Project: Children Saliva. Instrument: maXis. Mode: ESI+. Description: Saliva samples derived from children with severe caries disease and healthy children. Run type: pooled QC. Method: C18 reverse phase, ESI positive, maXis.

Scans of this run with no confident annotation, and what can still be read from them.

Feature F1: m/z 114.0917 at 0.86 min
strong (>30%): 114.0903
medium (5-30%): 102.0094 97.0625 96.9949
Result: Ion formula C6H12NO+; adduct and structure open.

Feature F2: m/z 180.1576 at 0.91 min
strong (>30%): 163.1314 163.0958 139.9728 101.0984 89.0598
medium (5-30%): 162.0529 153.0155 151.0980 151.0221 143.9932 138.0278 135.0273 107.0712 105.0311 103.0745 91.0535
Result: Mass differences fit NH3 to 163.1314. Formula: undetermined. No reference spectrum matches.

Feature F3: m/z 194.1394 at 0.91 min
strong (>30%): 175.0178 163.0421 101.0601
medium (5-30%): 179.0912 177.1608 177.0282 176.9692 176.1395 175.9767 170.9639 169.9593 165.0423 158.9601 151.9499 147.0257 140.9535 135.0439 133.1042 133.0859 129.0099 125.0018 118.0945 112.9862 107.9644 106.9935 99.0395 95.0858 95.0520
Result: Formula: undetermined. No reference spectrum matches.

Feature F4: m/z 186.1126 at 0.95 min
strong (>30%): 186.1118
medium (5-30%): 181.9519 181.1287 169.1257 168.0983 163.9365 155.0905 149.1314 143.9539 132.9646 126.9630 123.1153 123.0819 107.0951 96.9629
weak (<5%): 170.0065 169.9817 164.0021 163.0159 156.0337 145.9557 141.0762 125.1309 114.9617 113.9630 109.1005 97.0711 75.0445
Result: Tentative composition C9H16NO3+.

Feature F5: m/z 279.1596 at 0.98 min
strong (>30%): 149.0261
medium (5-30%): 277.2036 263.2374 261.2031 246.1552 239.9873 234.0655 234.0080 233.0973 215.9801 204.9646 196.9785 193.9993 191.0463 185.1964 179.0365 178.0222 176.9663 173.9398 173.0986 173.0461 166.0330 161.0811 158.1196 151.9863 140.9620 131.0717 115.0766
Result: Tentative composition C16H23O4+. Much of the strong signal is not assigned to this ion.

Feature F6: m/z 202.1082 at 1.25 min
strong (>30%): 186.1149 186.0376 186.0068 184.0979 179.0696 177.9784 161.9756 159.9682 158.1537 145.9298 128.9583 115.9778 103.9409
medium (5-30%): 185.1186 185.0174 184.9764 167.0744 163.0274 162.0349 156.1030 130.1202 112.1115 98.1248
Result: Mass differences fit H2O to 184.0979, CH2O2 to 156.1030. By mass alone: 112.1115 C7H14N+. Formula: undetermined. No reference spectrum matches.

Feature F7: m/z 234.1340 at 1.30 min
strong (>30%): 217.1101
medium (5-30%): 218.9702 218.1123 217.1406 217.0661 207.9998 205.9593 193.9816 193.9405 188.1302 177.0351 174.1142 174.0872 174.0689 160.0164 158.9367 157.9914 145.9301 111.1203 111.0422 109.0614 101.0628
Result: Tentative composition C10H20NO5+. This spectrum alone may not be enough to confirm it. Much of the strong signal is not assigned to this ion.

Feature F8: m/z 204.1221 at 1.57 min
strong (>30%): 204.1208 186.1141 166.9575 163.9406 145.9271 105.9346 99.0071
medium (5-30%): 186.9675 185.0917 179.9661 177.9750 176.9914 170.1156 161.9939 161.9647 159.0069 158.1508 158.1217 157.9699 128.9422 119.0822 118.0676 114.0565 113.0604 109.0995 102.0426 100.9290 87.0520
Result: By mass alone: 113.0604 C6H9O2+. Formula: undetermined. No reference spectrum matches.
